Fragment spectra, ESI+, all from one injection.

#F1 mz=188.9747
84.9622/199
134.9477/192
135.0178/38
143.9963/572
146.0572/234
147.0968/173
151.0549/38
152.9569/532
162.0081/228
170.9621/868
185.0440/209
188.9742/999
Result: Likely inorganic or metal-containing ion. Observed at 1.1 min.

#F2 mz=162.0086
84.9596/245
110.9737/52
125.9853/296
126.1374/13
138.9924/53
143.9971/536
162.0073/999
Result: Likely inorganic or metal-containing ion. Observed at 1.2 min.

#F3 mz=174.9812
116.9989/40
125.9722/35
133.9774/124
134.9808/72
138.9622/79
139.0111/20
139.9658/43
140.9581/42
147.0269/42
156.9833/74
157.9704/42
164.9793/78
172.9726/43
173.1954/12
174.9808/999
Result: Likely inorganic or metal-containing ion. A better scan would help confirm this. Observed at 0.9 min.

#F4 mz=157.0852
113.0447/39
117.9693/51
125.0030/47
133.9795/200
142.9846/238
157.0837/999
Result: Likely inorganic or metal-containing ion. A better scan would help confirm this. Observed at 1.0 min.

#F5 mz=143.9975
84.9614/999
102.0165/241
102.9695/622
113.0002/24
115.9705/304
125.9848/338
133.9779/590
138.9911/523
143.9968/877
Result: Likely inorganic or metal-containing ion. Observed at 1.3 min.

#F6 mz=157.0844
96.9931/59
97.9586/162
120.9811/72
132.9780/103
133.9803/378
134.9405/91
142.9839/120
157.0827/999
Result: Likely inorganic or metal-containing ion. A better scan would help confirm this. Observed at 0.9 min.

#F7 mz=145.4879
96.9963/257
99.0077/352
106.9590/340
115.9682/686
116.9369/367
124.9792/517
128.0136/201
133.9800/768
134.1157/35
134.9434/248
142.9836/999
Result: Likely inorganic or metal-containing ion. Observed at 0.9 min.

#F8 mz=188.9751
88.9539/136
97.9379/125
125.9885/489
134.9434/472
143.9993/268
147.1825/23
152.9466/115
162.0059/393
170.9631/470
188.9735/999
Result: Likely inorganic or metal-containing ion. Observed at 1.0 min.

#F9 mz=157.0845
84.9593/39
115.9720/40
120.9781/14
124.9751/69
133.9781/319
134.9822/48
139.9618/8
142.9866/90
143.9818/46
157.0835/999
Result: Likely inorganic or metal-containing ion. Observed at 1.0 min.

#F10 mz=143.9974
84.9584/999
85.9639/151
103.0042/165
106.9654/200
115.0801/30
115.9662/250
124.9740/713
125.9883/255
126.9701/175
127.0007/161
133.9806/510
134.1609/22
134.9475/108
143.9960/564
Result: Likely inorganic or metal-containing ion. Observed at 1.0 min.

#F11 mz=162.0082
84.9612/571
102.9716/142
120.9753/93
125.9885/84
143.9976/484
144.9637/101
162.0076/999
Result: Likely inorganic or metal-containing ion. Observed at 1.3 min.

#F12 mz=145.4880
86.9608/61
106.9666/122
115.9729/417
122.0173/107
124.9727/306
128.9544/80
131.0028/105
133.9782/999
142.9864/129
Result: Likely inorganic or metal-containing ion. Observed at 1.0 min.

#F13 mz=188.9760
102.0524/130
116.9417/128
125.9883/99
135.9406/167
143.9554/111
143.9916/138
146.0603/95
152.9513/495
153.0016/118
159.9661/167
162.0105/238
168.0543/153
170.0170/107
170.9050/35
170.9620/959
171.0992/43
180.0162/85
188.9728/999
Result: Likely inorganic or metal-containing ion. A better scan would help confirm this. Observed at 1.0 min.

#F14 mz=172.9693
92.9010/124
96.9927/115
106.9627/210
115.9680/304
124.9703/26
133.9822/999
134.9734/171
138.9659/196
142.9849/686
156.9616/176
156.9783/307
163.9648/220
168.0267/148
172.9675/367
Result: Likely inorganic or metal-containing ion. A better scan would help confirm this. Observed at 1.3 min.

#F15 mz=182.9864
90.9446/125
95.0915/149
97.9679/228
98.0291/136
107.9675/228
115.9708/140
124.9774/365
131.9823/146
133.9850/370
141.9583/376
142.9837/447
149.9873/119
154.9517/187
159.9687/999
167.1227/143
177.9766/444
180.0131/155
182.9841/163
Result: Ion formula probably C9H4NaOS+. A better scan would help confirm this. Some main peaks are unassigned, so the spectrum may be mixed. Observed at 1.1 min.

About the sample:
Organism: Homo sapiens
Instrument: maXis
Extract: ethanol-water 1:1
Material: facial skin swab
Clinical group: healthy
Method: C18 reverse phase, ESI positive, maXis
Study: Shiseido skin samples
Tags: skin, beauty products
MassIVE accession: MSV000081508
